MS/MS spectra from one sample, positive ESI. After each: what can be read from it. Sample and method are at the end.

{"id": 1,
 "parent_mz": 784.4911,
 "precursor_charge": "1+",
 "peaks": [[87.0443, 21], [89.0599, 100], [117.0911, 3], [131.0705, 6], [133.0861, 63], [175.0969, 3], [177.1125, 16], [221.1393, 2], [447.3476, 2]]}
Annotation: [M+NH4]+ of C34H70O18, probably HO-PEG17-OH, OCCOCCOCCOCCOCCOCCOCCOCCOCCOCCOCCOCCOCCOCCOCCOCCOCCO. Likely class: Organooxygen compounds. Elutes at 5.1 min.
Ranked candidates for C34H70O18 [M+NH4]+: HO-PEG17-OH, OCCOCCOCCOCCOCCOCCOCCOCCOCCOCCOCCOCCOCCOCCOCCOCCOCCO: 87% | none of these: 13%
Peak formulas, by exact mass: 177.1125 C8H17O4+ | 133.0861 C6H13O3+ | 131.0705 C6H11O3+ | 89.0599 C4H9O2+ | 87.0443 C4H7O2+

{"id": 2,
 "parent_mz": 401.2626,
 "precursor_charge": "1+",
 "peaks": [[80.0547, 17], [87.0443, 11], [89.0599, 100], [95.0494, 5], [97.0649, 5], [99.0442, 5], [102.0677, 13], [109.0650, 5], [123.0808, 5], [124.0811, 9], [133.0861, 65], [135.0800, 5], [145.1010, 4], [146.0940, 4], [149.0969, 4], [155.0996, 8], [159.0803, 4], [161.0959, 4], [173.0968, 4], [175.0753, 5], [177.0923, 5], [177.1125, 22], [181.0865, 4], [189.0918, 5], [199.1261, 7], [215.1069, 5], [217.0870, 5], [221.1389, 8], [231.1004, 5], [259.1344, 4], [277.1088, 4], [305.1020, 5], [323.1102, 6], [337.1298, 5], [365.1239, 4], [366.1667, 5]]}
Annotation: Low-mass fragments fit 133.0861 C6H13O3+, 109.0650 C7H9O+, 99.0442 C5H7O2+, 89.0599 C4H9O2+, 87.0443 C4H7O2+. Possible markers: 133.0861 (polyethylene glycol unit), 89.0599 (polyethylene glycol unit). No confident formula. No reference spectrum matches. Elutes at 5.1 min.

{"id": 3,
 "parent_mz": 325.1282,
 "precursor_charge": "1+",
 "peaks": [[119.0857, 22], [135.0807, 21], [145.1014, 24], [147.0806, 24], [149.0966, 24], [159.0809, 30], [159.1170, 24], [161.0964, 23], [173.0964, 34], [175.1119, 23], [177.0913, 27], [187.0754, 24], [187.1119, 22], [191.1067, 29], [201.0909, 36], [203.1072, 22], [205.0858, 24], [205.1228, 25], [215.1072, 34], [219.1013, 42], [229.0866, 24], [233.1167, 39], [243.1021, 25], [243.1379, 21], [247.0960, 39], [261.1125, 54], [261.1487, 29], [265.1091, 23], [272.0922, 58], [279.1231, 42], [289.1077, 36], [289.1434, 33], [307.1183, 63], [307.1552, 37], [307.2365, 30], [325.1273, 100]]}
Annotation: Likely formula C16H20O7 ([M+H]+, ion C16H21O7+). Elutes at 5.2 min.
Peak formulas, by exact mass: 325.1273 precursor | 307.1183 C16H19O6+ loss of H2O | 289.1077 C16H17O5+ loss of 2 H2O | 279.1231 C15H19O5+ loss of CH2O2 | 261.1125 C15H17O4+ loss of CH2O2 + H2O | 247.0960 C14H15O4+ loss of C2H6O3 | 243.1021 C15H15O3+ loss of CH6O4 | 233.1167 C14H17O3+ loss of C2H4O4 | 229.0866 C14H13O3+ loss of C2H8O4 | 219.1013 C13H15O3+ loss of C3H6O4 | 215.1072 C14H15O2+ loss of C2H6O5 | 205.1228 C13H17O2+ loss of C3H4O5 | 205.0858 C12H13O3+ loss of C4H8O4 | 203.1072 C13H15O2+ loss of C3H6O5 | 201.0909 C13H13O2+ loss of C3H8O5 | 191.1067 C12H15O2+ loss of C4H6O5 | 187.1119 C13H15O+ loss of C3H6O6 | 187.0754 C12H11O2+ loss of C4H10O5 | 177.0913 C11H13O2+ loss of C5H8O5 | 175.1119 C12H15O+ loss of C4H6O6 | 173.0964 C12H13O+ loss of C4H8O6 | 161.0964 C11H13O+ loss of C5H8O6 | 159.1170 C12H15+ loss of C4H6O7 | 159.0809 C11H11O+ loss of C5H10O6 | 149.0966 C10H13O+ loss of C6H8O6 | 147.0806 C10H11O+ loss of C6H10O6 | 145.1014 C11H13+ loss of C5H8O7 | 135.0807 C9H11O+ loss of C7H10O6 | 119.0857 C9H11+

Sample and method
Source given for the study: environmental samples
MS platform: Q-Exactive
Preparation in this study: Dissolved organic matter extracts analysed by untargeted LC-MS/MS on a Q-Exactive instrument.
Material: seawater dissolved organic matter extract
Method: Q-Exactive LC-MS/MS
Project: DOM Scripps Pier - 02162016
Keywords: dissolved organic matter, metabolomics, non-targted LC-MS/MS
